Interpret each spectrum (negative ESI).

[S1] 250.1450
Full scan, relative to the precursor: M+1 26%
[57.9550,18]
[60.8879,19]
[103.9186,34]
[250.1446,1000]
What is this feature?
Reads as inorganic or metal-containing ion. This scan alone may not settle the call. Retention 197 s. Collision energy 21.5.

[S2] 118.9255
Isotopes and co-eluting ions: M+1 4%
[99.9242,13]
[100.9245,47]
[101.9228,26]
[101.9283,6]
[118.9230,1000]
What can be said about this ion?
Reads as inorganic or metal-containing ion. Retention 192 s. Collision energy 21.5.

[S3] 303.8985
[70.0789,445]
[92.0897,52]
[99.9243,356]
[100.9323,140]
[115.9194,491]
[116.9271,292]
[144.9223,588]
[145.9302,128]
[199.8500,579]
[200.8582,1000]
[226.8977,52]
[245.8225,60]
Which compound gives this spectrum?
Reads as inorganic or metal-containing ion. Retention 193 s. Collision energy 21.5.

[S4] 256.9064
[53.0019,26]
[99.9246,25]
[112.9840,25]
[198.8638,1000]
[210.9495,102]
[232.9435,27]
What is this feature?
Reads as inorganic or metal-containing ion. This scan alone may not settle the call. Retention 191 s. Collision energy 21.5.

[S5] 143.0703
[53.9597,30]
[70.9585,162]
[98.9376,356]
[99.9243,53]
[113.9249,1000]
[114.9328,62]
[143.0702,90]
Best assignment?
Reads as inorganic or metal-containing ion. The spectrum may be mixed. Retention 196 s. Collision energy 21.5.

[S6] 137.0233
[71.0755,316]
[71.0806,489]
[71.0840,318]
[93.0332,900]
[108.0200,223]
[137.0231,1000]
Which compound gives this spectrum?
Mass differences fit CO2 to 93.0332. No confident formula. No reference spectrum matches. The spectrum may be mixed. Retention 196 s. Collision energy 21.5.

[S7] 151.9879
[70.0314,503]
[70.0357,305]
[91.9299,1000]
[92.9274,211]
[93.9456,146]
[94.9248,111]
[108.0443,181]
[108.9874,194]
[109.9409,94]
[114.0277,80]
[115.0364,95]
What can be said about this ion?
Reads as inorganic or metal-containing ion. Retention 197 s. Collision energy 21.5.

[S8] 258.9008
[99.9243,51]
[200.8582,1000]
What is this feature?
Reads as inorganic or metal-containing ion. This scan alone may not settle the call. Retention 196 s. Collision energy 21.5.

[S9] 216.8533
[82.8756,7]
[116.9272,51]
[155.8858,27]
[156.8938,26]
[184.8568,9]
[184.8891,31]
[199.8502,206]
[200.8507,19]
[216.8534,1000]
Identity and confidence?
Reads as inorganic or metal-containing ion. Retention 192 s. Collision energy 21.5.

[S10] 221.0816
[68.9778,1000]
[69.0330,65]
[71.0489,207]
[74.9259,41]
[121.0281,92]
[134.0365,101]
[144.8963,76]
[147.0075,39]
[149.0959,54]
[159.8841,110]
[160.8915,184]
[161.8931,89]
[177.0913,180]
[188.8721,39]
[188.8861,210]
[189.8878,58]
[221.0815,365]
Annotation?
Ion formula C12H13O4-; adduct and structure open. Retention 192 s. Collision energy 21.5.

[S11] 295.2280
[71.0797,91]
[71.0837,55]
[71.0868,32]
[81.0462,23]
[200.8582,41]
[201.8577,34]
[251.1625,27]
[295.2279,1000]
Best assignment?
Ion formula C18H31O3-; adduct and structure open. This scan alone may not settle the call. Retention 197 s. Collision energy 21.5.

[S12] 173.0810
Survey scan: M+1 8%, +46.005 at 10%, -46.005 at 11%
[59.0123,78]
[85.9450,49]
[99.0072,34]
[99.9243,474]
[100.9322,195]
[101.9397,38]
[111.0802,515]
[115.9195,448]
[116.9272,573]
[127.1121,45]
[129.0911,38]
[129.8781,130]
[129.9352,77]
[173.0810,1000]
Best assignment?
Reads as inorganic or metal-containing ion. Retention 195 s. Collision energy 21.5.

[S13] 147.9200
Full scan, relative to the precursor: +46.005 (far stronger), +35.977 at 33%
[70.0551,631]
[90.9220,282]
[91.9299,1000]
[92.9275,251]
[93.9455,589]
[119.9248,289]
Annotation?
Reads as inorganic or metal-containing ion. Retention 192 s. Collision energy 21.5.

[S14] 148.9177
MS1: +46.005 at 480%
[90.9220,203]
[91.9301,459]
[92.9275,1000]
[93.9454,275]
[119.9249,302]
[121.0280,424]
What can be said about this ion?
Reads as inorganic or metal-containing ion. Retention 197 s. Collision energy 21.5.

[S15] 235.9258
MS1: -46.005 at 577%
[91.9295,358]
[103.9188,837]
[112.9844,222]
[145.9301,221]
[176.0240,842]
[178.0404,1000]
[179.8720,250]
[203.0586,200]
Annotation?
Reads as inorganic or metal-containing ion. This scan alone may not settle the call. Retention 192 s. Collision energy 21.5.

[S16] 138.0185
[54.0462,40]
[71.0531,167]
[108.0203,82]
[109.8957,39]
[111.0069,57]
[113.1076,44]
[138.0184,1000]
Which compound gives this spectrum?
Reads as inorganic or metal-containing ion. This scan alone may not settle the call. Retention 197 s. Collision energy 21.5.

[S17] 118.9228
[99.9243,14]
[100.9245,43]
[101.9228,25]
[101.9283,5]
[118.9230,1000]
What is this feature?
Reads as inorganic or metal-containing ion. Retention 192 s. Collision energy 21.5.

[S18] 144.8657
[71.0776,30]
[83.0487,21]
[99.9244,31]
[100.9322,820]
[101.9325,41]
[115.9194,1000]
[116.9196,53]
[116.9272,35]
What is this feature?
Reads as inorganic or metal-containing ion. The spectrum may be mixed. Retention 194 s. Collision energy 21.5.

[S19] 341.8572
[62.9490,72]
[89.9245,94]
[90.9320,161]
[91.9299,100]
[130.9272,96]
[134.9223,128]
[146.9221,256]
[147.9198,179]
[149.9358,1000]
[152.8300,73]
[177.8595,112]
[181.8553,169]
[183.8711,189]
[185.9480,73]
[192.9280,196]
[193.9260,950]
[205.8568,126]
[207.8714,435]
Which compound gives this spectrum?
Reads as inorganic or metal-containing ion. Retention 197 s. Collision energy 21.5.

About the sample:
Sample origin: Solanum lycopersicum
MS platform: Thermo Q Exactive Plus Orbitrap
Method: C30 reversed phase, negative mode
Material: roots
Extract: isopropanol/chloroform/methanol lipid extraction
Strain: Moneymaker
Treatment: control (no waterlogging)
Sample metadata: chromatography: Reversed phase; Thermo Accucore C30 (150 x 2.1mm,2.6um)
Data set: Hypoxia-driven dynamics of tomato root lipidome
